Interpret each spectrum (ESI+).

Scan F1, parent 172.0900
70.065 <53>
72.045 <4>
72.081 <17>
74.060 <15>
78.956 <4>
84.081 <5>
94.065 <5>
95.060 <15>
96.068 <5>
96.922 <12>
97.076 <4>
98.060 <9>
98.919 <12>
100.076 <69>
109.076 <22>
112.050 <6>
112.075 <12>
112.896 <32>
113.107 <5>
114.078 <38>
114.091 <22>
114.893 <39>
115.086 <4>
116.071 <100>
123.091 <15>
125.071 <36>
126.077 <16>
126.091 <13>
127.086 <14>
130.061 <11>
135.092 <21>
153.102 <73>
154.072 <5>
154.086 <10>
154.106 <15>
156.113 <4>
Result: Fragments with one fitting formula: 123.091 C7H11N2+, 113.107 C6H13N2+, 109.076 C6H9N2+, 95.060 C5H7N2+, 72.081 C4H10N+, 70.065 C4H8N+. Often a marker: 70.065 (proline immonium); isomers are possible. It comes off at 0.3 min.

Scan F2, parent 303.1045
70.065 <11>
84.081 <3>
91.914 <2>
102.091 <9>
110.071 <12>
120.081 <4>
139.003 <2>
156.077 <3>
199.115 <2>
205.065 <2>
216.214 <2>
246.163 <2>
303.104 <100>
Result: Fragments with one fitting formula: 120.081 C8H10N+, 110.071 C5H8N3+, 102.091 C5H12NO+, 84.081 C5H10N+, 70.065 C4H8N+. Often a marker: 120.081 (phenylalanine immonium), 110.071 (histidine immonium), 84.081 (lysine or pipecolate immonium); isomers are possible. Candidate ion formulas, none certain: C9H15N6O6+ (76% of fragment height). It comes off at 0.6 min.

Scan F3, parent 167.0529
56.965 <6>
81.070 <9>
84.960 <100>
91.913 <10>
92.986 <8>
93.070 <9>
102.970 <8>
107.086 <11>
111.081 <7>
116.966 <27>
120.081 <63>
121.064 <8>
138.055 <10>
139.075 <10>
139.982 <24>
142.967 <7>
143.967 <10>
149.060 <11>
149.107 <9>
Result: Fragments with one fitting formula: 107.086 C8H11+, 93.070 C7H9+, 81.070 C6H9+. It comes off at 2.0 min.

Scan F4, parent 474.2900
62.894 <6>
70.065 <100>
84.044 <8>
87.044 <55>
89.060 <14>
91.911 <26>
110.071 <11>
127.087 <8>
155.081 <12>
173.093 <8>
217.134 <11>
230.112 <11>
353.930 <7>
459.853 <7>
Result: Composition C20H44NO11+; not identified further. This scan alone may not settle the call. It comes off at 3.1 min.
Fragment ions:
  87.044: C4H7O2+
  89.060: C4H9O2+

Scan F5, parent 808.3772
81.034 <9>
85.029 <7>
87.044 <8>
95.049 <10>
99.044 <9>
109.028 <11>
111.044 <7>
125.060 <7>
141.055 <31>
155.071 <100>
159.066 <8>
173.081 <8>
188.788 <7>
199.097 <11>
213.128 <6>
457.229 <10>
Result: Fragments with one fitting formula: 173.081 C8H13O4+, 155.071 C8H11O3+, 141.055 C7H9O3+, 125.060 C7H9O2+, 111.044 C6H7O2+, 99.044 C5H7O2+, 95.049 C6H7O+, 87.044 C4H7O2+, 85.029 C4H5O2+, 81.034 C5H5O+. It comes off at 5.4 min.

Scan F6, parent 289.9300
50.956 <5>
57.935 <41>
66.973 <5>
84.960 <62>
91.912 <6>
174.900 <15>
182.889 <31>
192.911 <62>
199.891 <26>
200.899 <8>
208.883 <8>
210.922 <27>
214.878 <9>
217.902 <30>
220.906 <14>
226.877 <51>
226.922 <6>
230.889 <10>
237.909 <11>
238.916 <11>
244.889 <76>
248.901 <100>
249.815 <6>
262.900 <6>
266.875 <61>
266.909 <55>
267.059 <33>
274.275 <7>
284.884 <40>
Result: Likely inorganic or metal-containing ion. It comes off at 12.0 min.

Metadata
Sample origin: Homo sapiens
Mass spectrometer: Q Exactive
Study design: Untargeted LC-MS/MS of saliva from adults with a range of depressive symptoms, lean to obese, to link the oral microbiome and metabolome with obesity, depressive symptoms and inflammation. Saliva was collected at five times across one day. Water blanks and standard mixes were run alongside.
Extract: 80% methanol
Time: 16:00 h
Material: saliva
Project: SEED - Saliva Dataset
Keywords: saliva, human, SEED
Accession: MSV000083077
